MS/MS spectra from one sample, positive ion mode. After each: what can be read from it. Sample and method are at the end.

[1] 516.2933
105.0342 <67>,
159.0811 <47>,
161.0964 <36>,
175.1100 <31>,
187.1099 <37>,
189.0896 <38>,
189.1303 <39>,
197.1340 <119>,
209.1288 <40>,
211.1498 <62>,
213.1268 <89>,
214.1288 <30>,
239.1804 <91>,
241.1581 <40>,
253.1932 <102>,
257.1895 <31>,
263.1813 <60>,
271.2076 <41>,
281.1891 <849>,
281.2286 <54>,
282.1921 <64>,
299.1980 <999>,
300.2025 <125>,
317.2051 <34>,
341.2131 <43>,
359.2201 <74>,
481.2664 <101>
Ion C29H42NO7+, likely [M+NH4]+ of C29H38O7; structure open. A better scan would help confirm this. tR 366 s.
Fragment ions: 105.0342 C7H5O+; 213.1268 C15H17O+; 253.1932 C19H25+; 281.1891 C20H25O+; 299.1980 C20H27O2+; 359.2201 C22H31O4+

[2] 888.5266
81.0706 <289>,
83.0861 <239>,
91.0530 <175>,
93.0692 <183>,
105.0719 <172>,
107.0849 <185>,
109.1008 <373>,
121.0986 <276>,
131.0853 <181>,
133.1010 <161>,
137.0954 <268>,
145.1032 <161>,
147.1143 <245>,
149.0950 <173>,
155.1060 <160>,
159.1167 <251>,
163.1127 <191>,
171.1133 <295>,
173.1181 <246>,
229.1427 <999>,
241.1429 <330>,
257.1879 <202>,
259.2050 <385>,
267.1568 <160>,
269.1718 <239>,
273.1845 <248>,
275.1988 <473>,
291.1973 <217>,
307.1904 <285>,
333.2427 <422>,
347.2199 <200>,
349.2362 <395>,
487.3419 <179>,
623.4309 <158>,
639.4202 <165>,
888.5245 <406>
Small ions: 131.0853 C10H11+, 109.1008 C8H13+, 107.0849 C8H11+, 93.0692 C7H9+, 83.0861 C6H11+, 81.0706 C6H9+. tR 368 s.

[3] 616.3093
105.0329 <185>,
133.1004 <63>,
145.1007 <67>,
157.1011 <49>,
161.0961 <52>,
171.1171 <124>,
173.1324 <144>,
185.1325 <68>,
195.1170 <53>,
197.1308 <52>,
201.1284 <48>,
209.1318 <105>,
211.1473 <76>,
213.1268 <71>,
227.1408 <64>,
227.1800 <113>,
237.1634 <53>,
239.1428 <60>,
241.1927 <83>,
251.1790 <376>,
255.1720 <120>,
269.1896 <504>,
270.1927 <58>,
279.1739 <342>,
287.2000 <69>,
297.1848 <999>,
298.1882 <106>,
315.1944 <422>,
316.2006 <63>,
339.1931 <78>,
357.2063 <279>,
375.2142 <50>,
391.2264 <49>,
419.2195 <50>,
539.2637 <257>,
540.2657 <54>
Ion C33H46NO10+, likely [M+NH4]+ of C33H42O10; structure open. tR 369 s.
Fragment ions: 105.0329 C7H5O+; 157.1011 C12H13+; 161.0961 C11H13O+; 171.1171 C13H15+; 173.1324 C13H17+; 185.1325 C14H17+; 195.1170 C15H15+; 197.1308 C15H17+; 209.1318 C16H17+; 211.1473 C16H19+; 213.1268 C15H17O+; 227.1800 C17H23+; 237.1634 C18H21+; 239.1428 C17H19O+; 251.1790 C19H23+; 269.1896 C19H25O+; 279.1739 C20H23O+; 287.2000 C19H27O2+; 297.1848 C20H25O2+; 315.1944 C20H27O3+; 339.1931 C22H27O3+; 357.2063 C22H29O4+; 375.2142 C22H31O5+; 391.2264 C26H31O3+; 419.2195 C27H31O4+; 539.2637 C31H39O8+

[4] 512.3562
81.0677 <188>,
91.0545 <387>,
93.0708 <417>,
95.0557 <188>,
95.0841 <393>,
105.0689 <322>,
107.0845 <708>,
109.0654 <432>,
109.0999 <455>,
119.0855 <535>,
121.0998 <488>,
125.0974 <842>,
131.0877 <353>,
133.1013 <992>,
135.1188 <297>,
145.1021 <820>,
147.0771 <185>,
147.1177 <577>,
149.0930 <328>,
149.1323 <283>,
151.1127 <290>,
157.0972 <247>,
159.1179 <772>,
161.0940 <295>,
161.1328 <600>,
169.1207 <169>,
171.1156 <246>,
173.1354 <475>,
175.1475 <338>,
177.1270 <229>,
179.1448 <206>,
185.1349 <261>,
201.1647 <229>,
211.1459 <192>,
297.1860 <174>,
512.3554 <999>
Small ions: 171.1156 C13H15+, 149.1323 C11H17+, 119.0855 C9H11+, 109.0654 C7H9O+, 107.0845 C8H11+, 105.0689 C8H9+, 91.0545 C7H7+. Possible markers: 91.0545 (benzyl or tropylium). tR 370 s.

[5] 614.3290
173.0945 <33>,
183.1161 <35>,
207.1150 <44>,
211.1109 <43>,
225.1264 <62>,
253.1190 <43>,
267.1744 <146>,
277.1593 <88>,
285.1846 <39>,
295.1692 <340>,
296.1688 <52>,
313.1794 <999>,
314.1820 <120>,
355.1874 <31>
Ion C34H48NO9+, likely [M+NH4]+ of C34H44O9; structure open. tR 373 s.
Fragment ions: 207.1150 C16H15+; 211.1109 C15H15O+; 225.1264 C16H17O+; 267.1744 C19H23O+; 277.1593 C20H21O+; 295.1692 C20H23O2+; 296.1688 C12H26NO7+; 313.1794 C20H25O3+

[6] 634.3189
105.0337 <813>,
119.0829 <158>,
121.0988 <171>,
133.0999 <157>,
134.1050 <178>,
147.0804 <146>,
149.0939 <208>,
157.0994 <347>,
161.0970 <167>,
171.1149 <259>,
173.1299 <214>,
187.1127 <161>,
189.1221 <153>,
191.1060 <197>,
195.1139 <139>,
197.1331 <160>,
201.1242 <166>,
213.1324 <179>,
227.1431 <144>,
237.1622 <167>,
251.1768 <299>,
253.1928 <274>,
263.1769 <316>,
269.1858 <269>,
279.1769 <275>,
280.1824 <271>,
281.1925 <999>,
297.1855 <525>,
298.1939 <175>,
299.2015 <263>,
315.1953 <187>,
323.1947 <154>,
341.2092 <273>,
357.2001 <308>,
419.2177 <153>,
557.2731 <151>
Best ion formula, uncertain: C33H48NO11+. A better scan would help confirm this. tR 373 s.

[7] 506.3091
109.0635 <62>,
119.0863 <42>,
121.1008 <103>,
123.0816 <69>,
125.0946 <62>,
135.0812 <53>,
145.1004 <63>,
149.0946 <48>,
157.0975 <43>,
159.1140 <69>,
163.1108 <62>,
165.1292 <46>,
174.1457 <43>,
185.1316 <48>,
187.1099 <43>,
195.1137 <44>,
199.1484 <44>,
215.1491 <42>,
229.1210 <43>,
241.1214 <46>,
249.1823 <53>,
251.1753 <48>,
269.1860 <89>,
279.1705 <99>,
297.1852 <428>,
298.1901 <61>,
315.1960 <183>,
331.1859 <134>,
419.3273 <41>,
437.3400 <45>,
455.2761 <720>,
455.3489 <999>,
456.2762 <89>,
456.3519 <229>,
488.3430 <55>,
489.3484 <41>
No confident match or formula. tR 379 s.

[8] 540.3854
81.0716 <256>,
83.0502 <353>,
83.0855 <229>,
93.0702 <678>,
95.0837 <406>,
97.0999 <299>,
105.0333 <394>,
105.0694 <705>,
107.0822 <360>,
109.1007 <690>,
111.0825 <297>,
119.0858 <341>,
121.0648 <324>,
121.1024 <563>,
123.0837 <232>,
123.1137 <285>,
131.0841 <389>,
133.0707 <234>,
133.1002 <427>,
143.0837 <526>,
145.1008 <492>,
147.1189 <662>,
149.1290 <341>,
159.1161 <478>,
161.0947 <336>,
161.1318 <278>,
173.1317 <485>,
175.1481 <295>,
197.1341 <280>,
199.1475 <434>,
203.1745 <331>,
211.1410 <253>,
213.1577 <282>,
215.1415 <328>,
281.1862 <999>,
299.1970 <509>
Best ion formula, uncertain: C30H54NO7+. tR 384 s.

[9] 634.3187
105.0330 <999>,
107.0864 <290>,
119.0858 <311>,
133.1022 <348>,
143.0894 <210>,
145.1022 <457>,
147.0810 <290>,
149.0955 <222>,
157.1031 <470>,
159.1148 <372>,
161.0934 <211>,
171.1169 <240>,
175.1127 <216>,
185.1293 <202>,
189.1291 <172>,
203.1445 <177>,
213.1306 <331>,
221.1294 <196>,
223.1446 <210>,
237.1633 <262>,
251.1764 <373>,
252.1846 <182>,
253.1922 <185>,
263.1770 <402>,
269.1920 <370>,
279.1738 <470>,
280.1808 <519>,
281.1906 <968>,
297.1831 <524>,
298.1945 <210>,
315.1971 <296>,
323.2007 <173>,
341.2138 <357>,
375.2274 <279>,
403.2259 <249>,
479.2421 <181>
Ion formula C33H48NO11+; adduct and structure open. A better scan would help confirm this. tR 388 s.

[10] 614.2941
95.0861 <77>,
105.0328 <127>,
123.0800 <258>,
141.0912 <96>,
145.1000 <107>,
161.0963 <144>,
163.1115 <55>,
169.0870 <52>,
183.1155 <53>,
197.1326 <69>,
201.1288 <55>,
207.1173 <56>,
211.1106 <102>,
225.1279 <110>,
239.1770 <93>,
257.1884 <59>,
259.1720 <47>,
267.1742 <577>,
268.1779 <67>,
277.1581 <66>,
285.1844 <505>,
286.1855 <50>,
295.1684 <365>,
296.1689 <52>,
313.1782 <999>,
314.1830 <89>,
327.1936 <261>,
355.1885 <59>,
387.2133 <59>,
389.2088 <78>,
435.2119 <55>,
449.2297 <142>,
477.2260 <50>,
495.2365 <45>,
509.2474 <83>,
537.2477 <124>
[M+NH4]+ of C33H40O10; a weak lead is C=C1C(OC(C)=O)CC(=O)C(C)(C)C=CC(C)C(=O)C2(OC(C)=O)CC(C)C(OC(=O)c3ccccc3)C2C1OC(C)=O or something close to it. Likely class: Prenol lipids. tR 388 s.
Fragment ions: 95.0861 C7H11+; 105.0328 C7H5O+; 123.0800 C8H11O+; 141.0912 C8H13O2+; 161.0963 C11H13O+; 163.1115 C11H15O+; 183.1155 C14H15+; 197.1326 C15H17+; 207.1173 C16H15+; 211.1106 C15H15O+; 225.1279 C16H17O+; 257.1884 C18H25O+; 267.1742 C19H23O+; 277.1581 C20H21O+; 285.1844 C19H25O2+; 295.1684 C20H23O2+; 313.1782 C20H25O3+; 327.1936 C21H27O3+; 355.1885 C22H27O4+; 387.2133 C23H31O5+; 389.2088 C26H29O3+; 449.2297 C28H33O5+; 477.2260 C29H33O6+; 495.2365 C29H35O7+; 537.2477 C31H37O8+

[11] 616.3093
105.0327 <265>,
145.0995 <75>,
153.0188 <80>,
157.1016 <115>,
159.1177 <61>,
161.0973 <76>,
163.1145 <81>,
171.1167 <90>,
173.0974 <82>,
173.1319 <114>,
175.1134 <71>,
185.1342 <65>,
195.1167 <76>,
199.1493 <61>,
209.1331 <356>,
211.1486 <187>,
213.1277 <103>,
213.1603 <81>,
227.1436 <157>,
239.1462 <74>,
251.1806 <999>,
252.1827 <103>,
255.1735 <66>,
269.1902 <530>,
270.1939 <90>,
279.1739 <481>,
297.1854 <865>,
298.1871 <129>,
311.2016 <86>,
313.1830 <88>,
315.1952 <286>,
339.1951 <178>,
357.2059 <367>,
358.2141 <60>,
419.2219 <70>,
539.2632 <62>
Ion C33H46NO10+, likely [M+NH4]+ of C33H42O10; structure open. tR 395 s.
Fragment ions: 105.0327 C7H5O+; 153.0188 C7H5O4+; 157.1016 C12H13+; 171.1167 C13H15+; 173.1319 C13H17+; 195.1167 C15H15+; 209.1331 C16H17+; 211.1486 C16H19+; 213.1277 C15H17O+; 227.1436 C16H19O+; 255.1735 C18H23O+; 269.1902 C19H25O+; 279.1739 C20H23O+; 297.1854 C20H25O2+; 311.2016 C21H27O2+; 313.1830 C13H29O8+; 315.1952 C20H27O3+; 339.1951 C22H27O3+; 357.2059 C22H29O4+; 358.2141 C25H28NO+; 419.2219 C27H31O4+; 539.2632 C31H39O8+

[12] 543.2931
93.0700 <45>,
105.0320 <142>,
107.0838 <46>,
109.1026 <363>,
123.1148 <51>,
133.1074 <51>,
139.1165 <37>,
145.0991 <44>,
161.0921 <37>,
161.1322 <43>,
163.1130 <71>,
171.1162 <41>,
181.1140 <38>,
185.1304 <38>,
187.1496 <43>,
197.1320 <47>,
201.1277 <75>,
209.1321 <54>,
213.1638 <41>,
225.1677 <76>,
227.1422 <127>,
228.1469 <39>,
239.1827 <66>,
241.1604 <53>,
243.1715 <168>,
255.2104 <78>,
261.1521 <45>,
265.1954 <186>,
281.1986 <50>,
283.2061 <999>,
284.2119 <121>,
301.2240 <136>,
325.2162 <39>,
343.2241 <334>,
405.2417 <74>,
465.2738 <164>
Best ion formula, uncertain: C31H43O8+. tR 395 s.
Fragment ions: 93.0700 C7H9+; 171.1162 C13H15+; 197.1320 C15H17+; 201.1277 C14H17O+; 209.1321 C16H17+; 213.1638 C16H21+; 227.1422 C16H19O+; 255.2104 C19H27+; 265.1954 C20H25+; 283.2061 C20H27O+; 343.2241 C22H31O3+; 405.2417 C27H33O3+

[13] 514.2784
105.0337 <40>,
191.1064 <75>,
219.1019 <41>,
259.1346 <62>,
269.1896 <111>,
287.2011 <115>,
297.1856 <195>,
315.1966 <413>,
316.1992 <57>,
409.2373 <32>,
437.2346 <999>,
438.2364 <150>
Ion formula C29H40NO7+; adduct and structure open. tR 397 s.

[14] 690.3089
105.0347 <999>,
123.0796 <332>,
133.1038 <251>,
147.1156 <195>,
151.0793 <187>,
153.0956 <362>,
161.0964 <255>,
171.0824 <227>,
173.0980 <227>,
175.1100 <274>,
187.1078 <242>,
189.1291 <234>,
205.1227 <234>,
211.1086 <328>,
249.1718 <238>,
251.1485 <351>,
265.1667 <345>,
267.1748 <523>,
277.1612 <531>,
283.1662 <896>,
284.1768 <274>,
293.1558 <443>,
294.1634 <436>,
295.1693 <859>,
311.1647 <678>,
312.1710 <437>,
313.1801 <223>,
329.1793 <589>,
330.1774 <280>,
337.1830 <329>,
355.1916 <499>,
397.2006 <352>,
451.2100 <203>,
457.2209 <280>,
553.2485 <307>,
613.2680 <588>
Ion formula C35H48NO13+; adduct and structure open. tR 397 s.
Fragment ions: 123.0796 C8H11O+; 161.0964 C11H13O+; 205.1227 C13H17O2+; 249.1718 C15H23NO2+•; 251.1485 C11H23O6+; 265.1667 C15H23NO3+•; 267.1748 C19H23O+; 284.1768 C19H24O2+•; 295.1693 C20H23O2+; 311.1647 C20H23O3+; 312.1710 C20H24O3+•; 313.1801 C20H25O3+; 329.1793 C13H29O9+; 337.1830 C15H29O8+; 397.2006 C24H29O5+; 451.2100 C27H31O6+; 457.2209 C26H33O7+; 553.2485 C27H39NO11+•; 613.2680 C29H43NO13+•

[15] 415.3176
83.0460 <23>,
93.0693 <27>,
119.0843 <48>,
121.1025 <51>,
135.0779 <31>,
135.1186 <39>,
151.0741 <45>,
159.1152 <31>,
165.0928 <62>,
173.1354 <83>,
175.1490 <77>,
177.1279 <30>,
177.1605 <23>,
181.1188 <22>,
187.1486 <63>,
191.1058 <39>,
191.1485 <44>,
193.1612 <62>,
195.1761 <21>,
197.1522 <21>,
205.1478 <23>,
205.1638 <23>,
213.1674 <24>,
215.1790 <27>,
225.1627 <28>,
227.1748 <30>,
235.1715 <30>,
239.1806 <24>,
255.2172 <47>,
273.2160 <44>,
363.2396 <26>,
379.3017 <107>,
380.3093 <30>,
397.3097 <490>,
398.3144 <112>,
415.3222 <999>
Ion formula C27H43O3+; adduct and structure open. tR 398 s.

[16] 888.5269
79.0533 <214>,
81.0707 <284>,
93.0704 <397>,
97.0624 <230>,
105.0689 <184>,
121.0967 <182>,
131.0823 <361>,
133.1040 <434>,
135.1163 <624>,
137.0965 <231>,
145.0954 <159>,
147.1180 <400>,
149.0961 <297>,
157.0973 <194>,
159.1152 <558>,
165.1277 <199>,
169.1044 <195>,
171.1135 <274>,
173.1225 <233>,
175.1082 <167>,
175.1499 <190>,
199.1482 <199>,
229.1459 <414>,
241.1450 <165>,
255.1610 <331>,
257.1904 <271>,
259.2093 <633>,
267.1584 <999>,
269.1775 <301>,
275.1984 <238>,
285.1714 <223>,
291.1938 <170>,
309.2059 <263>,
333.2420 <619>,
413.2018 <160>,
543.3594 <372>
Best ion formula, uncertain: C45H78NO16+. tR 400 s.
Fragment ions: 79.0533 C6H7+; 93.0704 C7H9+; 105.0689 C8H9+; 137.0965 C9H13O+; 149.0961 C10H13O+; 165.1277 C11H17O+; 199.1482 C15H19+; 229.1459 C15H19NO+•; 241.1450 C16H19NO+•; 255.1610 C17H21NO+•; 257.1904 C18H25O+; 267.1584 C15H23O4+; 269.1775 C18H23NO+•; 275.1984 C18H27O2+; 285.1714 C18H23NO2+•; 291.1938 C18H27O3+; 309.2059 C18H29O4+; 333.2420 C21H33O3+; 413.2018 C17H33O11+

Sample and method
Source given for the study: eudicotyledons
Acquired on: Maxis II q-TOF
Preparation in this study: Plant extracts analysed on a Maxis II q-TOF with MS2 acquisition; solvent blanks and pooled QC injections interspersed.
Study: Various plant parts
